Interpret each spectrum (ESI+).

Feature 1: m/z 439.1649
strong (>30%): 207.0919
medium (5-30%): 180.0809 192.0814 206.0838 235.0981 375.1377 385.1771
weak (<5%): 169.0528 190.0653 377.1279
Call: Tentatively CC(O)CCc1nc(Cl)c(CO)n1Cc1ccc(-c2ccccc2-c2nn[nH]n2)cc1 or a related isomer (C22H23ClN6O2, [M+H]+). Confidence 0.52. RT 6.0 min.
Chance of each structure for C22H23ClN6O2 [M+H]+: CC(O)CCc1nc(Cl)c(CO)n1Cc1ccc(-c2ccccc2-c2nn[nH]n2)cc1: 32%; CCCC(O)c1nc(Cl)c(CO)n1Cc1ccc(-c2ccccc2-c2nn[nH]n2)cc1: 6%; other: 62%
Peak assignments: 385.1771 = C22H21N6O+; 377.1279 = C20H18ClN6+; 235.0981 = C14H11N4+; 207.0919 = C14H11N2+; 192.0814 = C14H10N+; 180.0809 = C13H10N+

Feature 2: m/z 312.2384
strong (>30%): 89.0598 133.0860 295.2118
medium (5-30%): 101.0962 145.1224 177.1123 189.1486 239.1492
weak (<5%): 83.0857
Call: Likely 2-[2-[2-[2-(2-butoxyethoxy)ethoxy]ethoxy]ethoxy]ethanol, CCCCOCCOCCOCCOCCOCCO (C14H30O6, [M+NH4]+). Class: Organooxygen compounds. Confidence 0.73. RT 5.9 min.
Chance of each structure for C14H30O6 [M+NH4]+: 2-[2-[2-[2-(2-butoxyethoxy)ethoxy]ethoxy]ethoxy]ethanol, CCCCOCCOCCOCCOCCOCCO: 73%; other: 27%
Peak assignments: 295.2118 = C14H31O6+; 239.1492 = C10H23O6+; 145.1224 = C8H17O2+; 133.0860 = C6H13O3+; 101.0962 = C6H13O+; 89.0598 = C4H9O2+; 83.0857 = C6H11+

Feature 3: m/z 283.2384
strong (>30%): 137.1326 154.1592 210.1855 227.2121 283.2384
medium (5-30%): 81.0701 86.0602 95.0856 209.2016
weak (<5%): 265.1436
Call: Tentatively CCC(=O)NCC1(C)CC(NC(=O)CC)CC(C)(C)C1 or a related isomer (C16H30N2O2, [M+H]+). Confidence 0.51. RT 6.1 min.
Chance of each structure for C16H30N2O2 [M+H]+: CCC(=O)NCC1(C)CC(NC(=O)CC)CC(C)(C)C1: 29%; other: 71%
Peak assignments: 283.2384 = precursor; 227.2121 = C13H27N2O+; 210.1855 = C13H24NO+; 209.2016 = C13H25N2+; 154.1592 = C10H20N+; 137.1326 = C10H17+; 95.0856 = C7H11+; 86.0602 = C4H8NO+; 81.0701 = C6H9+

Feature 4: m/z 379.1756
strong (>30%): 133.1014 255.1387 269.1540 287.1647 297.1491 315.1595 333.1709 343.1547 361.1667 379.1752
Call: Ion C20H27O7+, likely [M+H]+ of C20H26O7; structure open. Confidence 0.92. RT 6.0 min.
Peak assignments: 379.1752 = precursor; 343.1547 = C20H23O5+; 333.1709 = C19H25O5+; 315.1595 = C19H23O4+; 297.1491 = C19H21O3+; 287.1647 = C18H23O3+; 269.1540 = C18H21O2+; 255.1387 = C17H19O2+; 133.1014 = C10H13+

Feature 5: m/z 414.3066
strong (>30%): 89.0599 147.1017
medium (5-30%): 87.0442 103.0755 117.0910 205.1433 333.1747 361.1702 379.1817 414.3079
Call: Ion C19H44NO8+, likely [M+NH4]+ of C19H40O8; structure open. Class: Organooxygen compounds. A better scan would help confirm this. Confidence 0.92. RT 5.9 min.
Peak assignments: 414.3079 = precursor; 205.1433 = C10H21O4+; 147.1017 = C7H15O3+; 117.0910 = C6H13O2+; 103.0755 = C5H11O2+; 89.0599 = C4H9O2+; 87.0442 = C4H7O2+

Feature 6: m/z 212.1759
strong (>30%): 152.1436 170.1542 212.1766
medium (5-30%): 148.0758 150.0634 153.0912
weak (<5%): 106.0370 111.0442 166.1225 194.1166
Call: Ion C11H22N3O+, likely [M+H]+ of C11H21N3O; structure open. Confidence 0.80. RT 5.7 min.
Peak assignments: 212.1766 = precursor; 170.1542 = C10H20NO+; 152.1436 = C10H18N+

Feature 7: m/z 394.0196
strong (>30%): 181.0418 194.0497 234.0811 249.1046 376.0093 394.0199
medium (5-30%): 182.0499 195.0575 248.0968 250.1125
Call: Mass differences fit H2O to 376.0093. Tentative formulas, best first: C18H18BrClNO2+ (score 0.13, explains 72%). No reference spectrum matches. RT 6.1 min.

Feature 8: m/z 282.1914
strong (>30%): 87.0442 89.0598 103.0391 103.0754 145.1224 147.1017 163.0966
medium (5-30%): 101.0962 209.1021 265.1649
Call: Tentatively 2-[2-[2-(2-butoxyethoxy)ethoxy]ethoxy]acetic acid, CCCCOCCOCCOCCOCC(=O)O (C12H24O6, [M+NH4]+). Class: Carboxylic acids and derivatives. Confidence 0.52. RT 5.8 min.
Chance of each structure for C12H24O6 [M+NH4]+: 2-[2-[2-(2-butoxyethoxy)ethoxy]ethoxy]acetic acid, CCCCOCCOCCOCCOCC(=O)O: 52%; other: 48%
Peak assignments: 265.1649 = C12H25O6+; 209.1021 = C8H17O6+; 163.0966 = C7H15O4+; 147.1017 = C7H15O3+; 145.1224 = C8H17O2+; 103.0754 = C5H11O2+; 103.0391 = C4H7O3+; 101.0962 = C6H13O+; 89.0598 = C4H9O2+; 87.0442 = C4H7O2+

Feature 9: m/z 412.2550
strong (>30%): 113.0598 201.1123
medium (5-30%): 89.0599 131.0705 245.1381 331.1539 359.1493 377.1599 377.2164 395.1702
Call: Ion C18H38NO9+, likely [M+NH4]+ of C18H34O9; structure open. A better scan would help confirm this. Confidence 0.71. RT 5.7 min.
Peak assignments: 377.2164 = C18H33O8+; 201.1123 = C10H17O4+; 131.0705 = C6H11O3+; 113.0598 = C6H9O2+; 89.0599 = C4H9O2+

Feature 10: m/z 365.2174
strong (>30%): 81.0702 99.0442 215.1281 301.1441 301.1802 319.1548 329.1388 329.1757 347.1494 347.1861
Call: Ion formula probably C17H33O8+. This ion alone may not settle the call. Confidence 0.81. RT 6.1 min.
Peak assignments: 215.1281 = C11H19O4+; 99.0442 = C5H7O2+; 81.0702 = C6H9+

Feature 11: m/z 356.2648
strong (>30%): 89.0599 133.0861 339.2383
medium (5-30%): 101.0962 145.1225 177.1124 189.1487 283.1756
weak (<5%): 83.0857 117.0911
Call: Likely CCCCOCCOCCOCCOCCOCCOCCO (C16H34O7, [M+NH4]+). Class: Organooxygen compounds. Confidence 0.70. RT 6.1 min.
Chance of each structure for C16H34O7 [M+NH4]+: CCCCOCCOCCOCCOCCOCCOCCO: 70%; CC(C)COCCOCCOCCOCCOCCOCCO: 3%; other: 27%
Peak assignments: 339.2383 = C16H35O7+; 283.1756 = C12H27O7+; 189.1487 = C10H21O3+; 177.1124 = C8H17O4+; 145.1225 = C8H17O2+; 133.0861 = C6H13O3+; 101.0962 = C6H13O+; 89.0599 = C4H9O2+

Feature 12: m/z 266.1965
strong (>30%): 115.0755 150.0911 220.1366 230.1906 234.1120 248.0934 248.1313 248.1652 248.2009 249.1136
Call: Ion formula probably C12H28NO5+. This ion alone may not settle the call. RT 5.6 min.

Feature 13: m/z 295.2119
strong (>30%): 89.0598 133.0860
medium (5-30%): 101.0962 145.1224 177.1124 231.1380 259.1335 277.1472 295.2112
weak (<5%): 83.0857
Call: Tentatively 2-[2-[2-[2-(2-butoxyethoxy)ethoxy]ethoxy]ethoxy]ethanol, CCCCOCCOCCOCCOCCOCCO (C14H30O6, [M+H]+). Class: Organooxygen compounds. Confidence 0.66. RT 5.9 min.
Chance of each structure for C14H30O6 [M+H]+: 2-[2-[2-[2-(2-butoxyethoxy)ethoxy]ethoxy]ethoxy]ethanol, CCCCOCCOCCOCCOCCOCCO: 66%; other: 34%
Peak assignments: 295.2112 = precursor; 177.1124 = C8H17O4+; 145.1224 = C8H17O2+; 133.0860 = C6H13O3+; 101.0962 = C6H13O+; 89.0598 = C4H9O2+; 83.0857 = C6H11+

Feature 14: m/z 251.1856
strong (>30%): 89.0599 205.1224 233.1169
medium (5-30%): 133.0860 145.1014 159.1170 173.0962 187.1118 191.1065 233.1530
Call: Tentatively Tetraethyleneglycol monobutyl ether, CCCCOCCOCCOCCOCCO or a related isomer (C12H26O5, [M+H]+). Class: Organooxygen compounds. Confidence 0.56. RT 5.7 min.
Chance of each structure for C12H26O5 [M+H]+: Tetraethyleneglycol monobutyl ether, CCCCOCCOCCOCCOCCO: 40%; other: 60%
Peak assignments: 133.0860 = C6H13O3+; 89.0599 = C4H9O2+

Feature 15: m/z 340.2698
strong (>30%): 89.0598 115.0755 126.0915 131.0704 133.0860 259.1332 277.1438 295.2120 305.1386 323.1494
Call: Ion formula probably C16H38NO6+. A better scan would help confirm this. Confidence 0.81. RT 5.9 min.
Peak assignments: 295.2120 = C14H31O6+; 133.0860 = C6H13O3+; 131.0704 = C6H11O3+; 115.0755 = C6H11O2+; 89.0598 = C4H9O2+

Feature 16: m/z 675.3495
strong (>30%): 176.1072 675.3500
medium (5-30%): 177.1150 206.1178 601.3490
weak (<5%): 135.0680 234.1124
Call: Mass differences fit C2H2O3 to 601.3490. Tentative formulas, best first: C35H51N2O11+ (score 0.28, explains 100%). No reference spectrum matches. RT 5.8 min.

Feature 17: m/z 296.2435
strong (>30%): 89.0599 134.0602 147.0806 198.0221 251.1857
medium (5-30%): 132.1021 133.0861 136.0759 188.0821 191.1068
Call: Ion formula probably C14H34NO5+. A better scan would help confirm this. RT 5.6 min.

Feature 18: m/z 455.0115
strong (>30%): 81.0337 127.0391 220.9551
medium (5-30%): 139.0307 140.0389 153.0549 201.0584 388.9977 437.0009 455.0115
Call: Mass differences fit H2O to 437.0009. Small ions: 153.0549 C8H9O3+, 127.0391 C6H7O3+, 81.0337 C5H5O+. No formula scored well. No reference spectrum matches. RT 5.6 min.

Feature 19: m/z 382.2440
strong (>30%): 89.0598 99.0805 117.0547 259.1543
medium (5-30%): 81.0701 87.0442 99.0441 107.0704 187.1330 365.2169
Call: Ion C17H36NO8+, likely [M+NH4]+ of C17H32O8; structure open. Confidence 0.94. RT 6.0 min.
Peak assignments: 365.2169 = C17H33O8+; 187.1330 = C10H19O3+; 117.0547 = C5H9O3+; 107.0704 = C4H11O3+; 99.0805 = C6H11O+; 99.0441 = C5H7O2+; 89.0598 = C4H9O2+; 87.0442 = C4H7O2+; 81.0701 = C6H9+

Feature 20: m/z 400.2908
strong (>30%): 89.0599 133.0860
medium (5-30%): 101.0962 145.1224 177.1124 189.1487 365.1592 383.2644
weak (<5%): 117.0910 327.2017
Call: Likely CCCCOCCOCCOCCOCCOCCOCCOCCO (C18H38O8, [M+NH4]+). Class: Organooxygen compounds. Confidence 0.70. RT 6.2 min.
Chance of each structure for C18H38O8 [M+NH4]+: CCCCOCCOCCOCCOCCOCCOCCOCCO: 70%; other: 30%
Peak assignments: 383.2644 = C18H39O8+; 327.2017 = C14H31O8+; 189.1487 = C10H21O3+; 177.1124 = C8H17O4+; 145.1224 = C8H17O2+; 133.0860 = C6H13O3+; 117.0910 = C6H13O2+; 101.0962 = C6H13O+; 89.0599 = C4H9O2+

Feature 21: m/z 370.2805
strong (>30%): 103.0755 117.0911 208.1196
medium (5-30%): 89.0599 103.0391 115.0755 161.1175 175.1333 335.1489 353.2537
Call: Ion C17H40NO7+, likely [M+NH4]+ of C17H36O7; structure open. Confidence 0.85. RT 5.6 min.
Peak assignments: 353.2537 = C17H37O7+; 175.1333 = C9H19O3+; 161.1175 = C8H17O3+; 117.0911 = C6H13O2+; 115.0755 = C6H11O2+; 103.0755 = C5H11O2+; 103.0391 = C4H7O3+; 89.0599 = C4H9O2+

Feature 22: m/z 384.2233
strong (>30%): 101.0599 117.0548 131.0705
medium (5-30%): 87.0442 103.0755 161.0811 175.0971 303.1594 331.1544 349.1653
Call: Ion C16H34NO9+, likely [M+NH4]+ of C16H30O9; structure open. Confidence 0.74. RT 5.8 min.
Chance of each structure for C16H30O9 [M+NH4]+: CCOC(=O)COCCOCCOCCOCCOCC(=O)OCC: 9%; COC(=O)CCOCCOCCOCCOCCOCCC(=O)OC: 4%; other: 87%
Peak assignments: 175.0971 = C8H15O4+; 161.0811 = C7H13O4+; 131.0705 = C6H11O3+; 117.0548 = C5H9O3+; 103.0755 = C5H11O2+; 101.0599 = C5H9O2+; 87.0442 = C4H7O2+

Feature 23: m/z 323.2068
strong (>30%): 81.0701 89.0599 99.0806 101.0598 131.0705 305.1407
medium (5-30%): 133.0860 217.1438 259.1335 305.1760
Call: Ion formula probably C15H31O7+. This ion alone may not settle the call. Confidence 0.75. RT 6.0 min.
Peak assignments: 217.1438 = C11H21O4+; 133.0860 = C6H13O3+; 131.0705 = C6H11O3+; 101.0598 = C5H9O2+; 99.0806 = C6H11O+; 89.0599 = C4H9O2+; 81.0701 = C6H9+

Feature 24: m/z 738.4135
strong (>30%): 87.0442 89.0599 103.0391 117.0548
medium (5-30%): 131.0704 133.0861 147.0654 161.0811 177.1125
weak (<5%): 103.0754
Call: Tentatively COC(=O)COCCOCCOCCOCCOCCOCCOCCOCCOCCOCCOCCOCCOCCOCC(=O)O (C31H60O18, [M+NH4]+). Class: Carboxylic acids and derivatives. Confidence 0.54. RT 5.6 min.
Chance of each structure for C31H60O18 [M+NH4]+: COC(=O)COCCOCCOCCOCCOCCOCCOCCOCCOCCOCCOCCOCCOCCOCC(=O)O: 54%; other: 46%
Peak assignments: 177.1125 = C8H17O4+; 161.0811 = C7H13O4+; 147.0654 = C6H11O4+; 133.0861 = C6H13O3+; 131.0704 = C6H11O3+; 117.0548 = C5H9O3+; 103.0391 = C4H7O3+; 89.0599 = C4H9O2+; 87.0442 = C4H7O2+

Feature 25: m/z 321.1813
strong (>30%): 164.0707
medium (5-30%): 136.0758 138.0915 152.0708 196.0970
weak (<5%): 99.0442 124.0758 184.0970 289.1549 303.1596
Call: Ion C17H25N2O4+, likely [M+H]+ of C17H24N2O4; structure open. A better scan would help confirm this. Confidence 0.79. RT 5.9 min.
Peak assignments: 289.1549 = C16H21N2O3+; 196.0970 = C10H14NO3+; 184.0970 = C9H14NO3+; 164.0707 = C9H10NO2+; 152.0708 = C8H10NO2+; 138.0915 = C8H12NO+; 136.0758 = C8H10NO+; 99.0442 = C5H7O2+

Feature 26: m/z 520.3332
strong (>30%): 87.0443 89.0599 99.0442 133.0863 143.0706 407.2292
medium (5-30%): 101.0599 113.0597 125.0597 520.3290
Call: Ion C22H50NO12+, likely [M+NH4]+ of C22H46O12; structure open. Confidence 0.77. RT 5.7 min.
Chance of each structure for C22H46O12 [M+NH4]+: undecaethylene glycol, OCCOCCOCCOCCOCCOCCOCCOCCOCCOCCOCCO: 10%; other: 90%
Peak assignments: 520.3290 = precursor; 407.2292 = C19H35O9+; 143.0706 = C7H11O3+; 133.0863 = C6H13O3+; 125.0597 = C7H9O2+; 113.0597 = C6H9O2+; 101.0599 = C5H9O2+; 99.0442 = C5H7O2+; 89.0599 = C4H9O2+; 87.0443 = C4H7O2+

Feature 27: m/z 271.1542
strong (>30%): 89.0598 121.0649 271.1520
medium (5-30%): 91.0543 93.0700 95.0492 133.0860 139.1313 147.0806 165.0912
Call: Tentatively 2-[2-[2-(2-phenoxyethoxy)ethoxy]ethoxy]ethanol, OCCOCCOCCOCCOc1ccccc1 (C14H22O5, [M+H]+). Class: Phenol ethers. Confidence 0.53. RT 6.2 min.
Chance of each structure for C14H22O5 [M+H]+: 2-[2-[2-(2-phenoxyethoxy)ethoxy]ethoxy]ethanol, OCCOCCOCCOCCOc1ccccc1: 53%; other: 47%
Peak assignments: 271.1520 = precursor; 165.0912 = C10H13O2+; 147.0806 = C10H11O+; 133.0860 = C6H13O3+; 121.0649 = C8H9O+; 95.0492 = C6H7O+; 93.0700 = C7H9+; 91.0543 = C7H7+; 89.0598 = C4H9O2+

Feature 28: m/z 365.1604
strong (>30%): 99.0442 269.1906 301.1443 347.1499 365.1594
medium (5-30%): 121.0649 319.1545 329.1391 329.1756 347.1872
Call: Ion C19H25O7+, likely [M+H]+ of C19H24O7; structure open. Confidence 0.83. RT 5.9 min.
Peak assignments: 365.1594 = precursor; 347.1499 = C19H23O6+; 329.1391 = C19H21O5+; 319.1545 = C18H23O5+; 301.1443 = C18H21O4+; 121.0649 = C8H9O+; 99.0442 = C5H7O2+

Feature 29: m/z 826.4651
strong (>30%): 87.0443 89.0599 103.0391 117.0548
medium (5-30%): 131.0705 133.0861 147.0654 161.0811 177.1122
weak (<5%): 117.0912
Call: Tentatively COC(=O)COCCOCCOCCOCCOCCOCCOCCOCCOCCOCCOCCOCCOCCOCCOCCOCC(=O)O (C35H68O20, [M+NH4]+). Class: Carboxylic acids and derivatives. Confidence 0.51. RT 5.8 min.
Chance of each structure for C35H68O20 [M+NH4]+: COC(=O)COCCOCCOCCOCCOCCOCCOCCOCCOCCOCCOCCOCCOCCOCCOCCOCC(=O)O: 51%; other: 49%
Peak assignments: 177.1122 = C8H17O4+; 161.0811 = C7H13O4+; 147.0654 = C6H11O4+; 133.0861 = C6H13O3+; 131.0705 = C6H11O3+; 117.0912 = C6H13O2+; 117.0548 = C5H9O3+; 103.0391 = C4H7O3+; 89.0599 = C4H9O2+; 87.0443 = C4H7O2+

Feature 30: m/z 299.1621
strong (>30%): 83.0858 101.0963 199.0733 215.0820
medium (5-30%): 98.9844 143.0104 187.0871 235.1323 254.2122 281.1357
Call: Composition C12H28O6P+; not identified further. Class: Organic phosphoric acids and derivatives. Confidence 0.99. RT 6.1 min.
Peak assignments: 199.0733 = C6H16O5P+; 143.0104 = C2H8O5P+; 101.0963 = C6H13O+; 98.9844 = H4O4P+; 83.0858 = C6H11+

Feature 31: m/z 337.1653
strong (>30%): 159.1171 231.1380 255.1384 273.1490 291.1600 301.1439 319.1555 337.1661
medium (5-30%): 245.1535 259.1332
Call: Ion C18H25O6+, likely [M+H]+ of C18H24O6; structure open. Confidence 0.93. RT 5.7 min.
Peak assignments: 337.1661 = precursor; 301.1439 = C18H21O4+; 291.1600 = C17H23O4+; 273.1490 = C17H21O3+; 259.1332 = C16H19O3+; 255.1384 = C17H19O2+; 245.1535 = C16H21O2+; 231.1380 = C15H19O2+; 159.1171 = C12H15+

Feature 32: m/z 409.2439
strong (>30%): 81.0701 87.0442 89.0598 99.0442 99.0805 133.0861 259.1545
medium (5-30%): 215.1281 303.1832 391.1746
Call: Ion C19H37O9+, likely [M+H]+ of C19H36O9; structure open. Confidence 0.78. RT 6.2 min.
Peak assignments: 259.1545 = C13H23O5+; 215.1281 = C11H19O4+; 133.0861 = C6H13O3+; 99.0805 = C6H11O+; 99.0442 = C5H7O2+; 89.0598 = C4H9O2+; 87.0442 = C4H7O2+; 81.0701 = C6H9+

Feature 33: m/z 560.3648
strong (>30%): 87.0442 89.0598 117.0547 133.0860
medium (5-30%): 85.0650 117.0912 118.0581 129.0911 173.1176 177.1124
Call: Tentatively C=CCOCCOCCOCCOCCOCCOCCOCCOCCOCCOCCOCCO (C25H50O12, [M+NH4]+). Class: Organooxygen compounds. Confidence 0.61. RT 5.7 min.
Chance of each structure for C25H50O12 [M+NH4]+: C=CCOCCOCCOCCOCCOCCOCCOCCOCCOCCOCCOCCO: 61%; other: 39%
Peak assignments: 177.1124 = C8H17O4+; 173.1176 = C9H17O3+; 133.0860 = C6H13O3+; 129.0911 = C7H13O2+; 117.0912 = C6H13O2+; 117.0547 = C5H9O3+; 89.0598 = C4H9O2+; 87.0442 = C4H7O2+; 85.0650 = C5H9O+

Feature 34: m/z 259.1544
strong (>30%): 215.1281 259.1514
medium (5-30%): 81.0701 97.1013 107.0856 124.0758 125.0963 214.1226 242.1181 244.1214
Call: Mass differences fit C6H10O5 to 97.1013. Small ions: 125.0963 C8H13O+, 124.0758 C7H10NO+, 107.0856 C8H11+, 97.1013 C7H13+, 81.0701 C6H9+. Tentative formulas, best first: C13H23O5+ (score 0.35, explains 72%). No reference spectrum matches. RT 5.8 min.

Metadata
Source given for the study: environmental samples
Instrument: Q Exactive
Study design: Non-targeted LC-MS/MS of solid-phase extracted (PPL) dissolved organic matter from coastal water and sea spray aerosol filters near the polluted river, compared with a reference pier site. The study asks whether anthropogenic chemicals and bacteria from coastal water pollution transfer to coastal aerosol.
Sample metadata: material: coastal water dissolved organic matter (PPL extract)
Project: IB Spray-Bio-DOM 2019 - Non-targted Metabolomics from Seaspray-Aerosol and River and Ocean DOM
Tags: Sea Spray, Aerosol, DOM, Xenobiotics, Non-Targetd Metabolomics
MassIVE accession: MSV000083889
